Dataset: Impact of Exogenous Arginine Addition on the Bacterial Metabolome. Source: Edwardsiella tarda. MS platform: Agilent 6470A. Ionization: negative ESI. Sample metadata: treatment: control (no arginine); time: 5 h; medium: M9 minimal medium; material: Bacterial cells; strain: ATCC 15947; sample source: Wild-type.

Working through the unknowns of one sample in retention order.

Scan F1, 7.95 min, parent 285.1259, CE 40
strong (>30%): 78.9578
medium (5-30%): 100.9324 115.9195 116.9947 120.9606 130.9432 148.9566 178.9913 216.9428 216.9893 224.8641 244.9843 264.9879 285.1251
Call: Tentative composition C14H22O4P-. The spectrum may be mixed.

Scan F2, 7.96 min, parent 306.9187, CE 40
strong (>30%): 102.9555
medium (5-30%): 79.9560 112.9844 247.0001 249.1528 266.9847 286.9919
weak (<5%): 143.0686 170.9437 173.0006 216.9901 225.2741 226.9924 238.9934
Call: Likely inorganic or metal-containing ion.

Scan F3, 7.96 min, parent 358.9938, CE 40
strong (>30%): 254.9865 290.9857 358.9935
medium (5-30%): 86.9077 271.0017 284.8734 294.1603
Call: Likely inorganic or metal-containing ion.

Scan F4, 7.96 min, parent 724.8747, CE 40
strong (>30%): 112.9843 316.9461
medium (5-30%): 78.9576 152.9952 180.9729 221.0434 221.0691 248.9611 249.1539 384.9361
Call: Probably not a sample metabolite as such: salt cluster ion, C11H7O18F6Na8-.

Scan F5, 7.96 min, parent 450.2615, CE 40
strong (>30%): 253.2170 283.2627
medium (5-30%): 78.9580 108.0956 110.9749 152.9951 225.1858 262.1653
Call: Probably LPE 16:1, C21H42NO7P, as [M-H]-. The spectrum may be mixed.
Peak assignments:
  78.9580 = O3P-
  152.9951 = C3H6O5P-
  225.1858 = C14H25O2-
  253.2170 = C16H29O2-
  283.2627 = C18H35O2-

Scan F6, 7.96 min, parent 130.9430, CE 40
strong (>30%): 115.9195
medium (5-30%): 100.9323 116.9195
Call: Likely inorganic or metal-containing ion.

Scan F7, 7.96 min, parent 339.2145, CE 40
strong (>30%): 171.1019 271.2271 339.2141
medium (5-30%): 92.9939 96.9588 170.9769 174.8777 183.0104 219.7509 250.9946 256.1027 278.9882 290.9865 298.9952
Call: Tentative composition C17H32NaO5-. Another ion of the same compound would help confirm this. The spectrum may be mixed.
Peak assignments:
  171.1019 = C9H15O3-
  271.2271 = C16H31O3-
  339.2141 = C17H32NaO5- precursor

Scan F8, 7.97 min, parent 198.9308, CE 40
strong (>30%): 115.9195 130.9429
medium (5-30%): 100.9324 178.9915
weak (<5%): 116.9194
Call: Likely inorganic or metal-containing ion.

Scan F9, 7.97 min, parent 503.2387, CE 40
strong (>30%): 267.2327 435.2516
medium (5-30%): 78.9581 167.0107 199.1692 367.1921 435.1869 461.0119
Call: Probably LPA 18:1, C21H41O7P, as [M-H+HCOONa]-. Another ion of the same compound would help confirm this. The spectrum may be mixed.
Peak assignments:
  78.9581 = O3P-
  199.1692 = C12H23O2-
  267.2327 = C17H31O2-
  435.2516 = C21H40O7P-

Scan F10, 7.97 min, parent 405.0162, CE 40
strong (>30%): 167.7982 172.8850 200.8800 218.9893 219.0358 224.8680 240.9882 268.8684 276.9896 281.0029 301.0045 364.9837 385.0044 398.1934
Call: Likely inorganic or metal-containing ion. A better scan would help confirm this.

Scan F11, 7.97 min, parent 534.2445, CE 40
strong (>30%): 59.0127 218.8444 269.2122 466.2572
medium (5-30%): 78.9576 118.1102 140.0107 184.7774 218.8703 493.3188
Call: A weak lead: PE 16:0, C21H42NO8P, [M-H+HCOONa]-. Another ion of the same compound would help confirm this.
Peak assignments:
  59.0127 = C2H3O2-
  78.9576 = O3P-
  269.2122 = C16H29O3-
  466.2572 = C21H41NO8P-

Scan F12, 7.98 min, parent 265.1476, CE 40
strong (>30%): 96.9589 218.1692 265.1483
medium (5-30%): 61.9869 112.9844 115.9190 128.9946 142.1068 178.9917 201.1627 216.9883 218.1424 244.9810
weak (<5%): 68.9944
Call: Tentative composition C12H25O4S-. A better scan would help confirm this. The spectrum may be mixed.

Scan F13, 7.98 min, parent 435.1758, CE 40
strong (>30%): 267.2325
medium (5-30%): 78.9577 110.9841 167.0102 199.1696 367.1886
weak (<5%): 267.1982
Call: Tentative composition C17H33NaO9P-. Another ion of the same compound would help confirm this. The spectrum may be mixed.

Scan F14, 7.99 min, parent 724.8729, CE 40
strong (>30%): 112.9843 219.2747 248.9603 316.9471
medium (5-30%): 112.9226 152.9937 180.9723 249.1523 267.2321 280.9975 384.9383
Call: Probably not a sample metabolite as such: salt cluster ion, C11H7O18F6Na8-.

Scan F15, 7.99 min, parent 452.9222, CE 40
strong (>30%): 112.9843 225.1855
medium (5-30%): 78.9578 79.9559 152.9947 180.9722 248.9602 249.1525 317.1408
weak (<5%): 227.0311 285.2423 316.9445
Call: Probably not a sample metabolite as such: salt cluster ion, C7H7O14Na6-. The spectrum may be mixed.

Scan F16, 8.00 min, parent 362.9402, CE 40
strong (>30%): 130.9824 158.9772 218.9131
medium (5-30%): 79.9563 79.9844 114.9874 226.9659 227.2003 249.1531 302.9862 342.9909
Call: Likely inorganic or metal-containing ion.

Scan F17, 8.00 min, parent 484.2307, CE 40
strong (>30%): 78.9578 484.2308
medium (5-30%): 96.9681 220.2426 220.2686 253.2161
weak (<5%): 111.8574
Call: Candidate ion formulas, none certain: C20H39NO10P- 0.39.

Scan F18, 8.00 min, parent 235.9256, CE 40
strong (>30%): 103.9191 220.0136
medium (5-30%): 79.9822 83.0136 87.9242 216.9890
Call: Likely inorganic or metal-containing ion. A better scan would help confirm this.

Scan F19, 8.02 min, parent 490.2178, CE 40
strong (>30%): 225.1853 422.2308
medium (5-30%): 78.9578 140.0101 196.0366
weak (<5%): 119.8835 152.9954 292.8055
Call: Probably LPE 14:1, C19H38NO7P, as [M-H+HCOONa]-. Another ion of the same compound would help confirm this.
Peak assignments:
  78.9578 = O3P-
  225.1853 = C14H25O2-
  422.2308 = C19H37NO7P-

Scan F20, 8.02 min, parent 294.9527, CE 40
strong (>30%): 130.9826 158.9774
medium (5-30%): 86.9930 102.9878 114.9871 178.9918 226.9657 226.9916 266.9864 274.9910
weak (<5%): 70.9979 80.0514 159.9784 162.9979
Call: Likely inorganic or metal-containing ion.

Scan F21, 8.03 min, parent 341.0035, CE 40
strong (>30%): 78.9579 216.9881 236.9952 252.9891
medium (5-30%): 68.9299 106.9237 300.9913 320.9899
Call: No annotation.

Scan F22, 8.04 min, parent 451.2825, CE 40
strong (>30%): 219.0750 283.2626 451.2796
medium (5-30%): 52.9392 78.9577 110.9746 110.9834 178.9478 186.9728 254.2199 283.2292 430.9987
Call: [M-H]- of C22H45O7P; a weak lead is CCCCCCCCCCCCCCCCCC(=O)OCC(O)COP(=O)(O)OC or something close to it. The spectrum may be mixed.

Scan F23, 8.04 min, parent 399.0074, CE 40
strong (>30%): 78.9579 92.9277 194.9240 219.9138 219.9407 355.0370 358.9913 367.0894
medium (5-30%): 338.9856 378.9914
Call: Likely inorganic or metal-containing ion. The spectrum may be mixed.

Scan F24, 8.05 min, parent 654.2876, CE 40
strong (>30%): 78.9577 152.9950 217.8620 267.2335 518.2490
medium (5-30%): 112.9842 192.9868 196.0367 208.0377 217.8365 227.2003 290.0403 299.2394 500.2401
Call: Tentative composition C26H48F3NO12P-. Another ion of the same compound would help confirm this.
Peak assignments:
  78.9577 = O3P-
  227.2003 = C14H27O2-
  267.2335 = C17H31O2-
  299.2394 = C18H32FO2-

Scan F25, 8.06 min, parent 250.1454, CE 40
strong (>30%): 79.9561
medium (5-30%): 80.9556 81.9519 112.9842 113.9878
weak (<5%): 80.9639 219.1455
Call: Likely inorganic or metal-containing ion. The spectrum may be mixed.

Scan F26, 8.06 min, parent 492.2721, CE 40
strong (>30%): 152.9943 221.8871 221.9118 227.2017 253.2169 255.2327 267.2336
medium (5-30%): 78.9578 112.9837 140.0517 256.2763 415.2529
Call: Tentative composition C23H43NO8P-. This spectrum alone may not be enough to confirm it. The spectrum may be mixed.
Peak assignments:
  78.9578 = O3P-
  152.9943 = C3H6O5P-
  227.2017 = C14H27O2-
  253.2169 = C16H29O2-
  255.2327 = C16H31O2-
  267.2336 = C17H31O2-

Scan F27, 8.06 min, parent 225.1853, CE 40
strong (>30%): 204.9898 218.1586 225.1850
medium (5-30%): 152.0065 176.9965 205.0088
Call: Tentative composition C14H25O2-. A better scan would help confirm this. Some main peaks are unassigned, so the spectrum may be mixed.

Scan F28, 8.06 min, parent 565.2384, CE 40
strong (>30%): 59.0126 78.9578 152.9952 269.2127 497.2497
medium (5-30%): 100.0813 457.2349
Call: Tentative composition C23H43NaO12P-. Another ion of the same compound would help confirm this.
Peak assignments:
  59.0126 = C2H3O2-
  78.9578 = O3P-
  269.2127 = C16H29O3-
  457.2349 = C21H39NaO7P-

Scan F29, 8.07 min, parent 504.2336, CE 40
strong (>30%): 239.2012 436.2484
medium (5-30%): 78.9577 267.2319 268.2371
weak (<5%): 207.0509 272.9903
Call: Tentative composition C21H40NNaO9P-. Another ion of the same compound would help confirm this.
Peak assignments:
  78.9577 = O3P-
  239.2012 = C15H27O2-
  267.2319 = C17H31O2-
